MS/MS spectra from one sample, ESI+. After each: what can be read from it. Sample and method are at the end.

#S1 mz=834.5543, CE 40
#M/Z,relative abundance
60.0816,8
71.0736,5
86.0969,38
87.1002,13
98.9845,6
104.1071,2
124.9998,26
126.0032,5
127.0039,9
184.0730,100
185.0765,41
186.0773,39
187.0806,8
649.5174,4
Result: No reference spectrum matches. No formula scored well. Small ions: 127.0039 C5H3O4+, 86.0969 C5H12N+, 60.0816 C3H10N+. The spectrum may be mixed. Eluted at 319 s.

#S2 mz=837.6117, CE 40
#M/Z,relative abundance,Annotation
67.0549,21,C5H7+
69.0707,6,C5H9+
71.0861,6,C5H11+
79.0547,8,C6H7+
81.0704,55,C6H9+
84.0812,67,C5H10N+
85.1016,6,C6H13+
87.0443,6,C4H7O2+
91.0547,6,C7H7+
95.0858,22,C7H11+
99.0443,47,C5H7O2+
102.0917,94,C5H12NO+
115.0392,24,C5H7O3+
123.1168,37,C9H15+
128.1074,7,C7H14NO+
145.0490,5,C6H9O4+
159.0648,43,C7H11O4+
202.1083,8,C9H16NO4+
216.1225,100,C10H18NO4+
242.1380,6,C12H20NO4+
283.2625,94,C18H35O2+
298.2003,7,C16H28NO4+
340.3201,95,C21H42NO2+
575.5009,11,
576.5085,10,
577.5078,34,
623.4990,14,
837.6157,99,precursor
Result: Ion formula probably C47H86N2O8P+. This ion alone may not settle the call. The spectrum may be mixed. Eluted at 319 s.

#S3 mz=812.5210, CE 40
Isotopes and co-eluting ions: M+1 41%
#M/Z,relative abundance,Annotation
65.0394,5,C5H5+
67.0550,39,C5H7+
69.0706,7,C5H9+
79.0548,44,C6H7+
81.0705,25,C6H9+
91.0547,71,C7H7+
93.0703,30,C7H9+
95.0860,18,C7H11+
97.0652,4,C6H9O+
105.0701,37,C8H9+
107.0857,12,C8H11+
109.1014,5,C8H13+
115.0544,4,C9H7+
117.0700,20,C9H9+
119.0856,22,C9H11+
121.1013,7,C9H13+
129.0699,8,C10H9+
131.0855,15,C10H11+
133.1010,12,C10H13+
143.0852,6,C11H11+
145.1011,9,C11H13+
147.1169,6,C11H15+
157.1013,4,C12H13+
171.1164,4,C13H15+
184.0730,11,
203.1791,8,C15H23+
385.2727,40,
671.5023,100,
Result: Composition C47H75NO8P+; not identified further. Eluted at 320 s.

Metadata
Source: Mus musculus
Instrument: Thermo Q Exactive Plus Orbitrap
Study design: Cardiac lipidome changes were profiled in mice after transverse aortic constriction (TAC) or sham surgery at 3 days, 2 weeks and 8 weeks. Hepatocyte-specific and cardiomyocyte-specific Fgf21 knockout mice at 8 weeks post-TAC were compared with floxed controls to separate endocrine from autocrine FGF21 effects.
This injection: method: positive ion mode, reversed phase C18; treatment: transverse aortic constriction; time: 2 weeks post-surgery; material: heart; genotype: Fgf21 floxed control (wild type)
Project: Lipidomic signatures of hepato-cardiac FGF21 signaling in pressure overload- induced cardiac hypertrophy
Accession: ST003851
